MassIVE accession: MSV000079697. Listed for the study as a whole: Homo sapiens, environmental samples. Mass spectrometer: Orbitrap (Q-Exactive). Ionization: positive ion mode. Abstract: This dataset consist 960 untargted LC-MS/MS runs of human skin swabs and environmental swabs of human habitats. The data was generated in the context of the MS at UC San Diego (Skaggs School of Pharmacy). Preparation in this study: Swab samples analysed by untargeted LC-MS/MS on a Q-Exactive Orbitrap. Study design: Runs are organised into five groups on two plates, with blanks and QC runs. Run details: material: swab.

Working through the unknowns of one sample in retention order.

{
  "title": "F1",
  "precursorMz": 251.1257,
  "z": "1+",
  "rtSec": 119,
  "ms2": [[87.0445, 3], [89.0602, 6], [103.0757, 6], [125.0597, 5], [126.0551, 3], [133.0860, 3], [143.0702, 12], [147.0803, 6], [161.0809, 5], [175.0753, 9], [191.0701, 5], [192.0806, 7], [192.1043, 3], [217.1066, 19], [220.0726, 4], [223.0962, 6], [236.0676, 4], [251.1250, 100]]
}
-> Best ion formula, uncertain: C12H20NaO4+. This scan alone may not settle the call.

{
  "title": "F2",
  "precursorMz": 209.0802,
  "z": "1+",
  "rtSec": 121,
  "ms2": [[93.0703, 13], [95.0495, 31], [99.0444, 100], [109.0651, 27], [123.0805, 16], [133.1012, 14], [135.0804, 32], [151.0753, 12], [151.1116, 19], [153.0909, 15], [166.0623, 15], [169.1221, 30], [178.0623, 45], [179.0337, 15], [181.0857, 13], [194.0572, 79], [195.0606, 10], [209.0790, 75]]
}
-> Mass differences fit CO to 181.0857, C2H2O3 to 135.0804, C3H2O3 to 123.0805. Formula candidates: C11H13O4+ (86% of fragment height). If C11H13O4+: main product ions: 181.0857 C10H13O3+, 179.0337 C9H7O4+, 153.0909 C9H13O2+, 151.0753 C9H11O2+, 135.0804 C9H11O+, 123.0805 C8H11O+, 109.0651 C7H9O+, 99.0444 C5H7O2+, 95.0495 C6H7O+, 93.0703 C7H9+.

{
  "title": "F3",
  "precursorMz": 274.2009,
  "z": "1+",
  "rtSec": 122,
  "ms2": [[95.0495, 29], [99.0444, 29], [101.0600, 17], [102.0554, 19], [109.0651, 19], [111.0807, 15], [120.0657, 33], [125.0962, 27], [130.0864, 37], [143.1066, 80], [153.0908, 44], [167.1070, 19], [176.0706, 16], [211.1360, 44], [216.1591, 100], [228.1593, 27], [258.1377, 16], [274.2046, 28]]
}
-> C14H28NO4+; most likely C14H27NO4 as [M+H]+. No structure assigned. Estimated probability 0.72.
Peak assignments: 274.2046: precursor | 228.1593: C12H22NO3+ (C2H6O lost) | 216.1591: C11H22NO3+ (C3H6O lost) | 143.1066: C8H15O2+ (C6H13NO2 lost) | 130.0864: C6H12NO2+ (C8H16O2 lost) | 120.0657: C4H10NO3+ (C10H18O lost) | 111.0807: C7H11O+ (C7H17NO3 lost) | 109.0651: C7H9O+ (C7H19NO3 lost) | 102.0554: C4H8NO2+ (C10H20O2 lost) | 101.0600: C5H9O2+ (C9H19NO2 lost) | 99.0444: C5H7O2+ (C9H21NO2 lost) | 95.0495: C6H7O+ (C8H21NO3 lost)

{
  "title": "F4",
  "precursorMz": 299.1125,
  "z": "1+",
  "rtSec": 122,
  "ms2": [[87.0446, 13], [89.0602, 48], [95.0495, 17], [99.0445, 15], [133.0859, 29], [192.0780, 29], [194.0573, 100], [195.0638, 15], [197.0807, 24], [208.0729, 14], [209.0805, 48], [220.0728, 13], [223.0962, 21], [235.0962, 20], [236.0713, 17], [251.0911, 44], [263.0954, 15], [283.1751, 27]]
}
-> C14H19O7+; most likely C14H18O7 as [M+H]+. No structure assigned. Estimated probability 0.81.
Peak assignments: 251.0911: C13H15O5+ (CH4O2 lost) | 235.0962: C13H15O4+ (CH2O2 + H2O lost) | 223.0962: C12H15O4+ (C2H4O3 lost) | 220.0728: C12H12O4+• | 209.0805: C11H13O4+ (C3H6O3 lost) | 208.0729: C11H12O4+• | 197.0807: C10H13O4+ (C4H6O3 lost) | 194.0573: C10H10O4+• | 192.0780: C11H12O3+• | 99.0445: C5H7O2+ | 95.0495: C6H7O+ | 89.0602: C4H9O2+ | 87.0446: C4H7O2+

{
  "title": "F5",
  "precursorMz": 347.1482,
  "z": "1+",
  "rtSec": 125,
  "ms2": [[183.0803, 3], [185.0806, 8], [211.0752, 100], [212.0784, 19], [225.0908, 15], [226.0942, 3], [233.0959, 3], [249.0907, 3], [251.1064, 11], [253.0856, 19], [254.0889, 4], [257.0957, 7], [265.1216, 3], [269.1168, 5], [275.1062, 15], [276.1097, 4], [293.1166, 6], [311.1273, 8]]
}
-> [M+H]+ of C19H22O6; a weak lead is Oc1ccc2cc1-c1cc(ccc1O)CC(O)C(O)CC(O)C(O)C2 or something close to it. Estimated probability 0.51.
Peak assignments: 311.1273: C19H19O4+ (2 H2O lost) | 293.1166: C19H17O3+ (3 H2O lost) | 275.1062: C19H15O2+ (H8O4 lost) | 269.1168: C17H17O3+ (C2H6O3 lost) | 257.0957: C19H13O+ (H10O5 lost) | 253.0856: C16H13O3+ (C3H10O3 lost) | 251.1064: C17H15O2+ (C2H8O4 lost) | 225.0908: C15H13O2+ (C4H10O4 lost) | 211.0752: C14H11O2+ (C5H12O4 lost) | 185.0806: C9H13O4+ (C10H10O2 lost)
Ranked candidates for C19H22O6 [M+H]+: Oc1ccc2cc1-c1cc(ccc1O)CC(O)C(O)CC(O)C(O)C2: 35% | Oc1ccc2cc1-c1cc(ccc1O)CC(O)C(O)C(O)CC(O)C2: 11% | not listed: 54%

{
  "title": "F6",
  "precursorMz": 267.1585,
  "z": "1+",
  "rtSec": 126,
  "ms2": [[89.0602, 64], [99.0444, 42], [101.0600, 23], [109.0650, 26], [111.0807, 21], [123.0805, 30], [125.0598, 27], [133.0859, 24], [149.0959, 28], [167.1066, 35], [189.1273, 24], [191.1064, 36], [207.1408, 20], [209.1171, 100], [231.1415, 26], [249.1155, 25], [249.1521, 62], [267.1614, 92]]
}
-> Low-mass fragments fit 111.0807 C7H11O+, 109.0650 C7H9O+, 101.0600 C5H9O2+, 99.0444 C5H7O2+, 89.0602 C4H9O2+. Commonly read as 89.0602 (polyethylene glycol unit), though other structures fit.

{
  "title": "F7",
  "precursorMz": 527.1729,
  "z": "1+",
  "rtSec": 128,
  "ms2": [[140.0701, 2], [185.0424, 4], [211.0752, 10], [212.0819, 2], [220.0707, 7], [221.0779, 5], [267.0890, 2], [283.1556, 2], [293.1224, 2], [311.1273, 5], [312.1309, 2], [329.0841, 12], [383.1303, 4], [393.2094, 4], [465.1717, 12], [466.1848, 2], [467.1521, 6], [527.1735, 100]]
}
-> C22H32NaO13+; most likely C22H32O13 as [M+Na]+. No structure assigned. This scan alone may not settle the call. Estimated probability 0.75.
Peak assignments: 527.1735: precursor | 467.1521: C20H28NaO11+ (C2H4O2 lost) | 465.1717: C21H30NaO10+ (CH2O3 lost) | 383.1303: C16H24NaO9+ (C6H8O4 lost) | 329.0841: C12H18NaO9+ (C10H14O4 lost) | 283.1556: C15H23O5+ | 221.0779: C10H14NaO4+ | 220.0707: C10H13NaO4+• | 212.0819: C12H13NaO2+• | 211.0752: C14H11O2+ | 185.0424: C6H10NaO5+
Ranked candidates for C22H32O13 [M+Na]+: COc1cc(CC(O)CO)ccc1OC1OC(COC(=O)CC(C)(O)CC(=O)O)C(O)C(O)C1O (in silico): 12% | not listed: 88%

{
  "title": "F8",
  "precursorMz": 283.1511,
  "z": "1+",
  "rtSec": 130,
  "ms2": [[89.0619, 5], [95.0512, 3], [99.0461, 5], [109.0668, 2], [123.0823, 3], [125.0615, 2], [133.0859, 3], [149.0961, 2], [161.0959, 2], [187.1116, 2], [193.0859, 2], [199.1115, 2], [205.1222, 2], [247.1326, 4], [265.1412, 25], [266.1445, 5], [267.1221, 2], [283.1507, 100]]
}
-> C13H24NaO5+; most likely C13H24O5 as [M+Na]+. No structure assigned. Estimated probability 0.82.
Peak assignments: 283.1507: precursor | 267.1221: C12H20NaO5+ (CH4 lost) | 265.1412: C13H22NaO4+ (H2O lost) | 205.1222: C13H17O2+ (H7NaO3 lost) | 187.1116: C13H15O+ (H9NaO4 lost) | 161.0959: C11H13O+ (C2H11NaO4 lost) | 149.0961: C10H13O+ (C3H11NaO4 lost)

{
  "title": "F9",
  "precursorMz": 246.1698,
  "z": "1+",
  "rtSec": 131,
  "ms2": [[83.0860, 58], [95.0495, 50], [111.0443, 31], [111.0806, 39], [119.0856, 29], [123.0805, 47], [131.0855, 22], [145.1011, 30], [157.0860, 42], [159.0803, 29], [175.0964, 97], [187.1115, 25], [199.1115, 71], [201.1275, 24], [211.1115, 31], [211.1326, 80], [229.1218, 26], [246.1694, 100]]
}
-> Best ion formula, uncertain: C12H24NO4+. Estimated probability 0.84.
Peak assignments: 246.1694: precursor | 211.1326: C12H19O3+ (H2O + NH3 lost) | 175.0964: C8H15O4+ (C4H9N lost) | 157.0860: C8H13O3+ (C4H11NO lost) | 145.1011: C11H13+ (CH11NO4 lost) | 131.0855: C10H11+ (C2H13NO4 lost) | 123.0805: C8H11O+ (C4H13NO3 lost) | 119.0856: C9H11+ (C3H13NO4 lost) | 111.0806: C7H11O+ (C5H13NO3 lost) | 111.0443: C6H7O2+ (C6H17NO2 lost) | 95.0495: C6H7O+ (C6H17NO3 lost) | 83.0860: C6H11+ (C6H13NO4 lost)

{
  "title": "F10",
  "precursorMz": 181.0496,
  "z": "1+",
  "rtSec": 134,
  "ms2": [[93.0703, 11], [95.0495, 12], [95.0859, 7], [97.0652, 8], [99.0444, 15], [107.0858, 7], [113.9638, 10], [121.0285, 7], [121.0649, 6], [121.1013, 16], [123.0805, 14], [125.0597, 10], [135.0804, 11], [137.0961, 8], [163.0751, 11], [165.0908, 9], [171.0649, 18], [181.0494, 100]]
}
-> The ion is C9H9O4+.

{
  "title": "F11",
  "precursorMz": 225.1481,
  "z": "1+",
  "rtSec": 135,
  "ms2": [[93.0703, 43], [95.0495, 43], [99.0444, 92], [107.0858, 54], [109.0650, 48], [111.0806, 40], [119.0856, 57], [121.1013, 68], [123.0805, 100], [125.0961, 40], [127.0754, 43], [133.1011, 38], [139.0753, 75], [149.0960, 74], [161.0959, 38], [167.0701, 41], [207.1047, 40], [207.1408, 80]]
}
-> C13H21O3+; most likely C13H20O3 as [M+H]+. No structure assigned. Estimated probability 0.76.
Peak assignments: 167.0701: C9H11O3+ (C4H10 lost) | 161.0959: C11H13O+ (C2H8O2 lost) | 149.0960: C10H13O+ (C3H8O2 lost) | 139.0753: C8H11O2+ (C5H10O lost) | 127.0754: C7H11O2+ (C6H10O lost) | 123.0805: C8H11O+ (C5H10O2 lost) | 121.1013: C9H13+ (C4H8O3 lost) | 119.0856: C9H11+ (C4H10O3 lost) | 111.0806: C7H11O+ (C6H10O2 lost) | 109.0650: C7H9O+ (C6H12O2 lost) | 107.0858: C8H11+ (C5H10O3 lost) | 99.0444: C5H7O2+ (C8H14O lost) | 95.0495: C6H7O+ (C7H14O2 lost) | 93.0703: C7H9+ (C6H12O3 lost)

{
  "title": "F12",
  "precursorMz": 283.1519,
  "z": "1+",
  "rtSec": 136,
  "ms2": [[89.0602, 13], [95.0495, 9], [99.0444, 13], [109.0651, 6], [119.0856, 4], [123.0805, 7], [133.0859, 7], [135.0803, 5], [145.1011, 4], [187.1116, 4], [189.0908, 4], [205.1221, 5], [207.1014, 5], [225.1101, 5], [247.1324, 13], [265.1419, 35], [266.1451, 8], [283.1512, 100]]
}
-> C13H24NaO5+; most likely C13H24O5 as [M+Na]+. No structure assigned. This scan alone may not settle the call. Estimated probability 0.77.
Peak assignments: 283.1512: precursor | 265.1419: C13H22NaO4+ (H2O lost) | 225.1101: C10H18NaO4+ (C3H6O lost) | 205.1221: C13H17O2+ (H7NaO3 lost) | 187.1116: C13H15O+ (H9NaO4 lost) | 145.1011: C11H13+ (C2H11NaO5 lost) | 135.0803: C9H11O+ (C4H13NaO4 lost) | 123.0805: C8H11O+ (C5H13NaO4 lost) | 119.0856: C9H11+ (C4H13NaO5 lost) | 109.0651: C7H9O+ (C6H15NaO4 lost) | 99.0444: C5H7O2+ (C8H17NaO3 lost) | 95.0495: C6H7O+ (C7H17NaO4 lost) | 89.0602: C4H9O2+ (C9H15NaO3 lost)

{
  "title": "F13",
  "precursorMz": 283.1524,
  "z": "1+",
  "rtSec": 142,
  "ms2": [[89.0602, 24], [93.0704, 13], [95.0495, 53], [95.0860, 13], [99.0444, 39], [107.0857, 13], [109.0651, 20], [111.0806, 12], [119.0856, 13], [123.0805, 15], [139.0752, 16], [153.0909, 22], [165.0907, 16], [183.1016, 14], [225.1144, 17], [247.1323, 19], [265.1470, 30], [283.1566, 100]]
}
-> Mass differences fit 2 H2O to 247.1323. Low-mass fragments fit 119.0856 C9H11+, 111.0806 C7H11O+, 109.0651 C7H9O+, 107.0857 C8H11+, 99.0444 C5H7O2+, 95.0860 C7H11+, 95.0495 C6H7O+, 93.0704 C7H9+, 89.0602 C4H9O2+. Commonly read as 89.0602 (polyethylene glycol unit), though other structures fit.

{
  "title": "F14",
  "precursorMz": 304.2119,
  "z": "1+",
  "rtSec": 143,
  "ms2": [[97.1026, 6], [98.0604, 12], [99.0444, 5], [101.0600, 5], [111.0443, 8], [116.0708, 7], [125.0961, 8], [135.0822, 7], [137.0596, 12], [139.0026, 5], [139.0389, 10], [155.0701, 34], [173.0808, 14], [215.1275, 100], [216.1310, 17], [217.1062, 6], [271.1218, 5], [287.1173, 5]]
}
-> C15H30NO5+; most likely C15H26O5 as [M+NH4]+. No structure assigned. Estimated probability 0.76.
Peak assignments: 215.1275: C11H19O4+ (C4H11NO lost) | 173.0808: C8H13O4+ (C7H17NO lost) | 155.0701: C8H11O3+ (C7H19NO2 lost) | 139.0389: C7H7O3+ (C8H23NO2 lost) | 137.0596: C8H9O2+ (C7H21NO3 lost) | 111.0443: C6H7O2+ (C9H23NO3 lost) | 101.0600: C5H9O2+ | 99.0444: C5H7O2+

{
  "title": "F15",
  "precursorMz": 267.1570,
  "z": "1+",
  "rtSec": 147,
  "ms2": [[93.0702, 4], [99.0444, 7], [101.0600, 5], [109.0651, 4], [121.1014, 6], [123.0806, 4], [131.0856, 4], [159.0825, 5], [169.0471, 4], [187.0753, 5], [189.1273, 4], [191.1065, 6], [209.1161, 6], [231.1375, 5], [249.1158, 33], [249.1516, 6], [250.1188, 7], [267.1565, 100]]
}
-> Best ion formula, uncertain: C13H24NaO4+. This ion alone may not settle the call.
